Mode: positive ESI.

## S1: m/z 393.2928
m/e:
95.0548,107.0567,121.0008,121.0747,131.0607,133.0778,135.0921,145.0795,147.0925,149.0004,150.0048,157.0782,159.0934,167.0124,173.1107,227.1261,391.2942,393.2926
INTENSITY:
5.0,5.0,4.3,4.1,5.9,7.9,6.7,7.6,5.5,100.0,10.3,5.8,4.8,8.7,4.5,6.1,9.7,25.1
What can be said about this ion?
Low-mass fragments fit 135.0921 C8H11N2+, 131.0607 C8H7N2+. No formula scored well. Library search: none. Eluted at 6.8 min.

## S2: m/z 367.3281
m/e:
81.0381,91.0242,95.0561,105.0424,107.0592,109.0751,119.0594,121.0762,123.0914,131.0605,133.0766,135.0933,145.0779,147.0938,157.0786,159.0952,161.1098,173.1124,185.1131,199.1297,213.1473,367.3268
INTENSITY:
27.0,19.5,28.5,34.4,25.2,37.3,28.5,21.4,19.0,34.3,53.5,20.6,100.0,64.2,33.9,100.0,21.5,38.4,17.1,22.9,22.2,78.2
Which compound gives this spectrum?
Low-mass fragments fit 131.0605 C8H7N2+, 123.0914 C7H11N2+, 121.0762 C7H9N2+. No formula scored well. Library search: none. Eluted at 6.5 min.

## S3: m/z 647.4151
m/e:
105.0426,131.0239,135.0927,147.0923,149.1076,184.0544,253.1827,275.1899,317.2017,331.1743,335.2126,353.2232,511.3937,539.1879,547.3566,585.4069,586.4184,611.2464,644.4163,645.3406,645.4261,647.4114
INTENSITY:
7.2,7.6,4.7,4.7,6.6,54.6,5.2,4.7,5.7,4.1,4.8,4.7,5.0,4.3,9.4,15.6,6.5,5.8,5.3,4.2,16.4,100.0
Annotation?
Low-mass fragments fit 149.1076 C9H13N2+. No formula scored well. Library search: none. Eluted at 5.8 min.

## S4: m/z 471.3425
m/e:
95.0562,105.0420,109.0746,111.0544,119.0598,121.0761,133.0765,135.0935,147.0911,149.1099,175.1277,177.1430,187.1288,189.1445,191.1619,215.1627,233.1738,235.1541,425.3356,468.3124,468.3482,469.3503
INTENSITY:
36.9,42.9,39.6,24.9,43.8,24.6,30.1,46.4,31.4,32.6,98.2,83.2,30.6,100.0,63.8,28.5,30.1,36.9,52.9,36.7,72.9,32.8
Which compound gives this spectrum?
Mass differences fit CH2O2 to 425.3356. Low-mass fragments fit 133.0765 C8H9N2+, 121.0761 C7H9N2+. No formula scored well. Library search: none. Eluted at 5.6 min.

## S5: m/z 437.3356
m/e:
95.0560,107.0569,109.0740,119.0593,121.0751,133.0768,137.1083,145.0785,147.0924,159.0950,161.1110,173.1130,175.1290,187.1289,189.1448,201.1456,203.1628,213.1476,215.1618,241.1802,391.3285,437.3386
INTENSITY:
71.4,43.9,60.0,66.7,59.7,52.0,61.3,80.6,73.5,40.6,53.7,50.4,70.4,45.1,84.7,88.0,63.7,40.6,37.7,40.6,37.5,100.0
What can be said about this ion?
Mass differences fit CH2O2 to 391.3285. No formula scored well. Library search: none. Eluted at 5.8 min.

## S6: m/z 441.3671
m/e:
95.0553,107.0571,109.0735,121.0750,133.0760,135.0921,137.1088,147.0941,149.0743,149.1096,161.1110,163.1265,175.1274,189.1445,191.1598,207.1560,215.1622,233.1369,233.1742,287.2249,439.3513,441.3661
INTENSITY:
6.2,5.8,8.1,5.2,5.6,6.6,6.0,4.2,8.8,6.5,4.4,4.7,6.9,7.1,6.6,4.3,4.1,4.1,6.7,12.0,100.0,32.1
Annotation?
Low-mass fragments fit 135.0921 C8H11N2+, 133.0760 C8H9N2+. No formula scored well. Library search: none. Eluted at 6.7 min.

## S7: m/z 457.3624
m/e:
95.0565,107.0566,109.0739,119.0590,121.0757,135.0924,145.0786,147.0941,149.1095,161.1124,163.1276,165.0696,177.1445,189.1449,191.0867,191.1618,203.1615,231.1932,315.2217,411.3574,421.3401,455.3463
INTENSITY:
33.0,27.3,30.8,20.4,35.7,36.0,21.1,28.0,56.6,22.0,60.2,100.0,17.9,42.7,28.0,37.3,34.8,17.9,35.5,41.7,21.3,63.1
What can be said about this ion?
Mass differences fit 2 H2O to 421.3401. Low-mass fragments fit 121.0757 C7H9N2+. No formula scored well. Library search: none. Eluted at 6.0 min.

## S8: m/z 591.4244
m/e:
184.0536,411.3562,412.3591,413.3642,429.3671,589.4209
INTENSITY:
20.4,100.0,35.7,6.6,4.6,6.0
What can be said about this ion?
Tentative composition C35H59O7+. This scan alone may not settle the call. Much of the strong signal is not assigned to this ion. Eluted at 6.1 min.

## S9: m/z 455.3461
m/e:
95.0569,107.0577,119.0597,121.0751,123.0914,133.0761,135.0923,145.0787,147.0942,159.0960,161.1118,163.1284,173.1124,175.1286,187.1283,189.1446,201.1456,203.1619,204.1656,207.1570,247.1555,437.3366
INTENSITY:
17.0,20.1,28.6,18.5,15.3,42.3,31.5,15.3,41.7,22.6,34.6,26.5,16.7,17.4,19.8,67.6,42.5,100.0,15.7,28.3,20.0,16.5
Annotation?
Low-mass fragments fit 133.0761 C8H9N2+, 123.0914 C7H11N2+. No formula scored well. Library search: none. Eluted at 5.7 min.

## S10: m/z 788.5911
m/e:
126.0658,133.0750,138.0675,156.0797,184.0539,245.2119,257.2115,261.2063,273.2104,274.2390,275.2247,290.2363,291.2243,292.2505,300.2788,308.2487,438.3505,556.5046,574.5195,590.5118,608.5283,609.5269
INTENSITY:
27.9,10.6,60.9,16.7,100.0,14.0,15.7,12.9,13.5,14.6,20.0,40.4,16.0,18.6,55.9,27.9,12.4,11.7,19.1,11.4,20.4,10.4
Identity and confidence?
Low-mass fragments fit 126.0658 C5H8N3O+. No formula scored well. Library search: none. Eluted at 6.7 min.

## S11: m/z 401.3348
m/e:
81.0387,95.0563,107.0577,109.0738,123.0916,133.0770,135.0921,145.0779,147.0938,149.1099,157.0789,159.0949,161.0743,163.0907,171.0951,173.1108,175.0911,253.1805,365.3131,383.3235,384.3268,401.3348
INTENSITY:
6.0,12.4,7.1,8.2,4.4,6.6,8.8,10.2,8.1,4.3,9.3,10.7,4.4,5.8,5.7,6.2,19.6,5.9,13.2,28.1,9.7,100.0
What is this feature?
Mass differences fit H2O to 383.3235, 2 H2O to 365.3131. Low-mass fragments fit 135.0921 C8H11N2+, 123.0916 C7H11N2+. No formula scored well. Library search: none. Eluted at 6.6 min.

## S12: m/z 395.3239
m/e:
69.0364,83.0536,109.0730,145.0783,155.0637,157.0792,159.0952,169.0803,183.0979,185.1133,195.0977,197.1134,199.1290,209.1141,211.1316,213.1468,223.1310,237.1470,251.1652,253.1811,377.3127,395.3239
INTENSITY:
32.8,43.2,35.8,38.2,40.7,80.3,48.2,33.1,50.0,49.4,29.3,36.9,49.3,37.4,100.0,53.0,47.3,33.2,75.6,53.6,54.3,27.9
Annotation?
Mass differences fit H2O to 377.3127. No formula scored well. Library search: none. Eluted at 6.6 min.

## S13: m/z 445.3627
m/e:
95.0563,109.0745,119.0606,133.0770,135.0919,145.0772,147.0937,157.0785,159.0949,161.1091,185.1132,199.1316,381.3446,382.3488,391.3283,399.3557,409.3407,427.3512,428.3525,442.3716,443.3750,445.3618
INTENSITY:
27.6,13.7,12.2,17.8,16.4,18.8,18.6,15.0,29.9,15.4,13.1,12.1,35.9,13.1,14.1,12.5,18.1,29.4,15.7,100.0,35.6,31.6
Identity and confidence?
Mass differences fit H2O to 427.3512, 2 H2O to 409.3407, CH2O2 to 399.3557, CH2O2 + H2O to 381.3446. Low-mass fragments fit 135.0919 C8H11N2+, 119.0606 C7H7N2+. No formula scored well. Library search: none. Eluted at 6.5 min.

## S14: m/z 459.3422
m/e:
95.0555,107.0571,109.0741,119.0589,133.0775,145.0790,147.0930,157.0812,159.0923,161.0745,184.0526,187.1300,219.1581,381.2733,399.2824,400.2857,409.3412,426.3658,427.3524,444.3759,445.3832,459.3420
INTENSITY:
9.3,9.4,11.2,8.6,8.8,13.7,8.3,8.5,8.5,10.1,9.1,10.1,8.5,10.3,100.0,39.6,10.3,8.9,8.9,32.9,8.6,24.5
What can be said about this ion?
No formula scored well. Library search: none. Eluted at 5.6 min.

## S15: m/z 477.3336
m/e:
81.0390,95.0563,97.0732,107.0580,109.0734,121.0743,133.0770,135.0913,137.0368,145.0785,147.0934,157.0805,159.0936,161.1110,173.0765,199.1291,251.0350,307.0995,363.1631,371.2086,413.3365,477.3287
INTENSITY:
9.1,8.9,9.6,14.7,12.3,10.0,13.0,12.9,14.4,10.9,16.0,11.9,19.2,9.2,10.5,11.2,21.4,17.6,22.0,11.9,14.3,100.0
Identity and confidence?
Low-mass fragments fit 135.0913 C8H11N2+. No formula scored well. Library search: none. Eluted at 5.8 min.

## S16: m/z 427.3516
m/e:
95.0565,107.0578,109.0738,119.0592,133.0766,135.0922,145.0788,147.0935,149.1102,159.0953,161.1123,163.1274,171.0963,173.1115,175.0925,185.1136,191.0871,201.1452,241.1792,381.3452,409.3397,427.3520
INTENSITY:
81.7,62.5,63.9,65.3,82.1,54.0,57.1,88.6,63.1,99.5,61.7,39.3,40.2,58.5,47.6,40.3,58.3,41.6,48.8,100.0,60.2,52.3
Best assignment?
Mass differences fit H2O to 409.3397, CH2O2 to 381.3452. Low-mass fragments fit 135.0922 C8H11N2+. No formula scored well. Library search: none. Eluted at 6.6 min.

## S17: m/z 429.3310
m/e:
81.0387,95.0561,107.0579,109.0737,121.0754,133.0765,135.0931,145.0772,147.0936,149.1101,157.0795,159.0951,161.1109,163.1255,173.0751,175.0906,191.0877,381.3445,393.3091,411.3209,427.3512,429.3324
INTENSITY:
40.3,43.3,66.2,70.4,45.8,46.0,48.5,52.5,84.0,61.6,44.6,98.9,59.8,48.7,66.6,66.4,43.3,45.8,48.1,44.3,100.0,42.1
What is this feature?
Mass differences fit 2 H2O to 393.3091. Low-mass fragments fit 133.0765 C8H9N2+. No formula scored well. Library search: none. Eluted at 6.5 min.

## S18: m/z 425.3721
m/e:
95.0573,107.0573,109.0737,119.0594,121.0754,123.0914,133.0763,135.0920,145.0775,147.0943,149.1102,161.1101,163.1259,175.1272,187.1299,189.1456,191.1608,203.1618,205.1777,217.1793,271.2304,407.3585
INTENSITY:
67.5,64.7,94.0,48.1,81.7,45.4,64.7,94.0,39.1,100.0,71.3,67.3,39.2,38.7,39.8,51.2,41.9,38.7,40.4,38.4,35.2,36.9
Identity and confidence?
Low-mass fragments fit 135.0920 C8H11N2+, 133.0763 C8H9N2+, 123.0914 C7H11N2+. No formula scored well. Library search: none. Eluted at 6.7 min.

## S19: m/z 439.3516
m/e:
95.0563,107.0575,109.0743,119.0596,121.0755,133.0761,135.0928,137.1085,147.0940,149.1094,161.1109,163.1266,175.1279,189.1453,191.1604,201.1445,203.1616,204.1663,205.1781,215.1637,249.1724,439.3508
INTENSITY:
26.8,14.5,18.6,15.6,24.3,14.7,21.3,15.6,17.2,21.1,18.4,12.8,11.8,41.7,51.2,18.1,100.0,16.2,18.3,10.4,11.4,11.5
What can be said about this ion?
Low-mass fragments fit 133.0761 C8H9N2+. No formula scored well. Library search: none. Eluted at 5.9 min.

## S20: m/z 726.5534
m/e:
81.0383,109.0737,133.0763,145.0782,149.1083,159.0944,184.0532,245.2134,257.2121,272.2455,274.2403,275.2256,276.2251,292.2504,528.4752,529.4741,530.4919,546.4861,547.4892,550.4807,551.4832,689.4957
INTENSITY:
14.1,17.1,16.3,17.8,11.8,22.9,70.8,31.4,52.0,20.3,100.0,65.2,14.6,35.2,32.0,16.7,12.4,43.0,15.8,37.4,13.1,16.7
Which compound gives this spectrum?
Low-mass fragments fit 133.0763 C8H9N2+. No formula scored well. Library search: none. Eluted at 6.4 min.

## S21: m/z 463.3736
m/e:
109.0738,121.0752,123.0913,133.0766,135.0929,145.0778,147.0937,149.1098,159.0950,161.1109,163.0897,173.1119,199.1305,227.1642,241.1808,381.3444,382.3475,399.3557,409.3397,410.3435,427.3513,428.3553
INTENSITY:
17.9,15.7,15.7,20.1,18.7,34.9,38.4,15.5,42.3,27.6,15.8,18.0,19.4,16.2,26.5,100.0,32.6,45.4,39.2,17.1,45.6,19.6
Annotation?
Mass differences fit 2 H2O to 427.3513, CH2O2 + H2O to 399.3557. Low-mass fragments fit 123.0913 C7H11N2+. No formula scored well. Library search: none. Eluted at 6.6 min.

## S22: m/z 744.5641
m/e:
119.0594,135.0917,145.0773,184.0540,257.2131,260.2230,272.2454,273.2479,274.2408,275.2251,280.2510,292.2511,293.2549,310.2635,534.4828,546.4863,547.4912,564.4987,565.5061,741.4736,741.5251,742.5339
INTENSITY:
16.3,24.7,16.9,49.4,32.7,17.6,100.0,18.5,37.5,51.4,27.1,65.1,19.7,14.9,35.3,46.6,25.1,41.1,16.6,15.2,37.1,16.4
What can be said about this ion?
Tentative composition C41H78NO10+. Eluted at 6.4 min.

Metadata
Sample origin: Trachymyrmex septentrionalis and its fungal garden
Instrument: impact HD
Sample: chamber: top; extract: dichloromethane:methanol 2:1; latitude and longitude as deposited: 39.72 N, 74.69 W; material: fungus garden
Dataset: Trachymyrmex septentrionalis fungus gardens - NJ2017-NC2019
Keywords: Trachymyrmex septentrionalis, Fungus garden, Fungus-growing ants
